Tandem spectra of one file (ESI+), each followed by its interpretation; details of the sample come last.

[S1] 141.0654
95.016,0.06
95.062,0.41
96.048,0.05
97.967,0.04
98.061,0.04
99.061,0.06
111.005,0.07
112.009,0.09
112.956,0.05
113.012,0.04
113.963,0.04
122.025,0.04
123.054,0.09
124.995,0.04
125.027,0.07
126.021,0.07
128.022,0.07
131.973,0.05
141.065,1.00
Likely formula C6H8N2O2 ([M+H]+, ion C6H9N2O2+). Retention 0.4 min.

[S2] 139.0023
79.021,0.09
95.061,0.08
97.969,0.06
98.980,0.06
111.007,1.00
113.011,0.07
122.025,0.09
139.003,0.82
Best ion formula, uncertain: C6H3O4+. May be an in-source fragment. Retention 0.4 min.
Peak assignments: m/z 111.007 C5H3O3+ (CO lost); m/z 139.003 C6H3O4+ (precursor)

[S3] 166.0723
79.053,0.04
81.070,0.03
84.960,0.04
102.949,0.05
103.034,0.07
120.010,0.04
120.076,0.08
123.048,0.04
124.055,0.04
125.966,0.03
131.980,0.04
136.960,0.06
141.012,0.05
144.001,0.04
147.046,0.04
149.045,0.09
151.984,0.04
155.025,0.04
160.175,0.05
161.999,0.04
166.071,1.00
Best ion formula, uncertain: C6H8N5O+. This spectrum alone may not be enough to confirm it. Retention 0.4 min.

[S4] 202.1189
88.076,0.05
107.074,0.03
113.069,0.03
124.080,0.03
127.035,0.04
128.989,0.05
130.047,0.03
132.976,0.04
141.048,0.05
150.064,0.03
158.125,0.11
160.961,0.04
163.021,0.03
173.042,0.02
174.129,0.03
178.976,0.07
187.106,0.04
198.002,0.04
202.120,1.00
No confident formula. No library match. Retention 0.4 min.

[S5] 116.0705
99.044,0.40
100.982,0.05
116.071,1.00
Best ion formula, uncertain: C5H10NO2+. May be an in-source fragment. Retention 0.4 min.
Peak assignments: m/z 99.044 C5H7O2+ (NH3 lost); m/z 116.071 C5H10NO2+ (precursor)

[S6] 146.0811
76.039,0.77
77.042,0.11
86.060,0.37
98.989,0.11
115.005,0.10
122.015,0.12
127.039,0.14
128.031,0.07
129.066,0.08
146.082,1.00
Likely formula C6H11NO3 ([M+H]+, ion C6H12NO3+). A better scan would help confirm this. Retention 0.5 min.
Peak assignments: m/z 76.039 C2H6NO2+ (C4H6O lost); m/z 86.060 C4H8NO+ (C2H4O2 lost); m/z 146.082 C6H12NO3+ (precursor)

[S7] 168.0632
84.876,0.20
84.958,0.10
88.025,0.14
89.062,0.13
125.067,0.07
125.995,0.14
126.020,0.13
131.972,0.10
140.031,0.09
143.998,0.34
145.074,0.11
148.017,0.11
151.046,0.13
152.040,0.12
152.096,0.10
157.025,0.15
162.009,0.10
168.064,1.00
The ion is C6H11NNaO3+. Another ion of the same compound would help confirm this. Much of the strong signal is not assigned to this ion. Retention 0.5 min.

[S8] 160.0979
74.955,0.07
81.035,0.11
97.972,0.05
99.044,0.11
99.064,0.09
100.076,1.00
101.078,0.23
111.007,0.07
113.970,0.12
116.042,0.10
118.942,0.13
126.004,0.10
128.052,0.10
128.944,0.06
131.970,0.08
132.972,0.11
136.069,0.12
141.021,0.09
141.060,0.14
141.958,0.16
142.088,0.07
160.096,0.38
Likely formula C7H13NO3 ([M+H]+, ion C7H14NO3+). Retention 0.5 min.
Peak assignments: m/z 81.035 C5H5O+ (C2H9NO2 lost); m/z 99.044 C5H7O2+ (C2H7NO lost); m/z 100.076 C5H10NO+ (C2H4O2 lost); m/z 160.096 C7H14NO3+ (precursor)
Candidates for C7H13NO3 [M+H]+, with the chance of each: C2:0 N-Acyl 5-aminovaleric acid, CC(=O)NCCCCC(=O)O 0.37; other 0.63

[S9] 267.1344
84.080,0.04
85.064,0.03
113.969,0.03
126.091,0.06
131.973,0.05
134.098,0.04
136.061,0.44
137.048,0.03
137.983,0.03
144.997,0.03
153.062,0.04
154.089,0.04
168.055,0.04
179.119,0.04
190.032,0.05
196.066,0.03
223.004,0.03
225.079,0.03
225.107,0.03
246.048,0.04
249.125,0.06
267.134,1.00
Mass differences fit H2O to 249.125. Formula candidates: C13H19N2O4+, score 0.81. If right, neutral C13H18N2O4, [M+H]+. If C13H19N2O4+: fragments: 249.125 C13H17N2O3+, 179.119 C10H15N2O+, 136.061 C4H10NO4+, 126.091 C7H12NO+, 85.064 C5H9O+, 84.080 C5H10N+. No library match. Retention 0.5 min.

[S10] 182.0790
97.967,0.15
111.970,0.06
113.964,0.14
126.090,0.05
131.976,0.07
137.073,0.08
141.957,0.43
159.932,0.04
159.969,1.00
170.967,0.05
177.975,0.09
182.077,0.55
Reads as inorganic or metal-containing ion. Retention 0.8 min.

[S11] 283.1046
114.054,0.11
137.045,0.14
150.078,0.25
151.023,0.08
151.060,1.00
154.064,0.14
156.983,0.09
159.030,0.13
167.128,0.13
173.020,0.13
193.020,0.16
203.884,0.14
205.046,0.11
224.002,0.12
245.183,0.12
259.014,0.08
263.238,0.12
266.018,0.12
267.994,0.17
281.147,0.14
Mass differences fit C5H7NO3 to 154.064, C6H10O4 to 137.045. Formula candidates: C11H15N4O5+, score 0.10. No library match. Retention 1.0 min.

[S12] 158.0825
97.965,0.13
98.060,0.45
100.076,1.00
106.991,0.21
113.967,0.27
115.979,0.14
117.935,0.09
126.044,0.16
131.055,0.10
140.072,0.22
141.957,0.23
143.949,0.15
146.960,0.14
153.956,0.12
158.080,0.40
Mass differences fit H2O to 140.072. Formula candidates: C7H12NO3+, score 0.75. If C7H12NO3+: main product ions: 140.072 C7H10NO2+, 100.076 C5H10NO+, 98.060 C5H8NO+. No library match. Retention 1.0 min.

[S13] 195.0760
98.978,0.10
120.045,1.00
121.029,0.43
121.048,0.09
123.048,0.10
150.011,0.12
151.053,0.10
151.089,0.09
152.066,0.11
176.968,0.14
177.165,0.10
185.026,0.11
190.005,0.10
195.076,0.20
Mass differences fit C2H5NO2 to 120.045. Formula candidates: C9H11N2O3+, score 0.17. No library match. Retention 1.0 min.

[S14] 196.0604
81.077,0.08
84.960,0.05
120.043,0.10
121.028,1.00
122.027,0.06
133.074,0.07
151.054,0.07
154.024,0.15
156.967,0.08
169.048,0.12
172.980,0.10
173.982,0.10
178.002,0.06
Best ion formula, uncertain: C9H10NO4+. Retention 1.3 min.
Peak assignments: m/z 120.043 C7H6NO+ (C2H4O3 lost); m/z 121.028 C7H5O2+ (C2H5NO2 lost)

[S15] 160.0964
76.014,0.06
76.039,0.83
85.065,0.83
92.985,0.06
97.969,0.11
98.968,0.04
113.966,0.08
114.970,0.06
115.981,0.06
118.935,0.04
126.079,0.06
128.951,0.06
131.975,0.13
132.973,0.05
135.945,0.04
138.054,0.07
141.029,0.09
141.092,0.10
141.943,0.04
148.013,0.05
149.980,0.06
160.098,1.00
Likely formula C7H13NO3 ([M+H]+, ion C7H14NO3+). A better scan would help confirm this. Retention 1.5 min.
Peak assignments: m/z 76.039 C2H6NO2+ (C5H8O lost); m/z 85.065 C5H9O+ (C2H5NO2 lost); m/z 160.098 C7H14NO3+ (precursor)
Candidates for C7H13NO3 [M+H]+, with the chance of each: Gly-C5:0, CCCCC(=O)NCC(=O)O 0.06; Isovalerylglycine, CC(C)CC(=O)NCC(=O)O 0.05; other 0.89

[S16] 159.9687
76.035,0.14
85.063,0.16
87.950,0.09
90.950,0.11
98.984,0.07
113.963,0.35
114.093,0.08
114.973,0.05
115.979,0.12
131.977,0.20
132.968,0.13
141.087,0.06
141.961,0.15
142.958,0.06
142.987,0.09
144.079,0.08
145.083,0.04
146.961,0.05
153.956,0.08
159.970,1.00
Mass differences fit CO2 to 115.979, CH2O2 to 113.963. No confident formula. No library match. Retention 2.3 min.

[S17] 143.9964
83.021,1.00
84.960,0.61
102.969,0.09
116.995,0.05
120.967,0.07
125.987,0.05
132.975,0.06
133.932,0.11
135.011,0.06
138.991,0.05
Reads as inorganic or metal-containing ion. Retention 2.4 min.

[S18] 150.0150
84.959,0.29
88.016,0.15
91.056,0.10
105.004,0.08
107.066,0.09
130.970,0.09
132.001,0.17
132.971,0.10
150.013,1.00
Reads as inorganic or metal-containing ion. A better scan would help confirm this. Retention 2.4 min.

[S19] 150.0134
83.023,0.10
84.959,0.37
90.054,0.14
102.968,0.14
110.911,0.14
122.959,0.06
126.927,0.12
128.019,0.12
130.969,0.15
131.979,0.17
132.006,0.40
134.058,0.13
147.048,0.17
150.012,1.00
No confident formula. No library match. Retention 2.5 min.

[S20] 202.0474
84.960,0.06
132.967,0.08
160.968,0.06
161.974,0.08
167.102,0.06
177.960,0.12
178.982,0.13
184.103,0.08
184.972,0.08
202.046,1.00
Best ion formula, uncertain: C9H9NNaO3+. Another ion of the same compound would help confirm this. Retention 2.8 min.

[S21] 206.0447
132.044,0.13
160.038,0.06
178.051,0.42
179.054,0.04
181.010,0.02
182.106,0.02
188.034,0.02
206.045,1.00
Likely formula C10H7NO4 ([M+H]+, ion C10H8NO4+). A better scan would help confirm this. Retention 2.9 min.
Peak assignments: m/z 132.044 C8H6NO+ (C2H2O3 lost); m/z 178.051 C9H8NO3+ (CO lost); m/z 188.034 C10H6NO3+ (H2O lost); m/z 206.045 C10H8NO4+ (precursor)
Candidates for C10H7NO4 [M+H]+, with the chance of each: xanthurenic acid, O=C(O)c1cc(O)c2cccc(O)c2n1 0.47; 6-hydroxykynurenic acid, O=C(O)c1cc(=O)c2cc(O)ccc2[nH]1 0.04; other 0.49

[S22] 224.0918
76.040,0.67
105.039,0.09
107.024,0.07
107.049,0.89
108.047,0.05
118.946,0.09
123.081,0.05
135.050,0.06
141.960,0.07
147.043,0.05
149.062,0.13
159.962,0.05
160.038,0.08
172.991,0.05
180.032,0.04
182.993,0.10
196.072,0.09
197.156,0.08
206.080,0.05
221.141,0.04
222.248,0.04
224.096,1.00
Formula candidates: C11H14NO4+, score 0.83. If right, neutral C11H13NO4, [M+H]+. If C11H14NO4+: assigned ions: 147.043 C9H7O2+, 123.081 C8H11O+, 107.049 C7H7O+, 76.040 C2H6NO2+. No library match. Retention 2.9 min.

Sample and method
Source: Mus musculus
Acquired on: Bruker impact HD (Q-TOF)
This injection: material: urine; time: embryonic day 17.5
Project: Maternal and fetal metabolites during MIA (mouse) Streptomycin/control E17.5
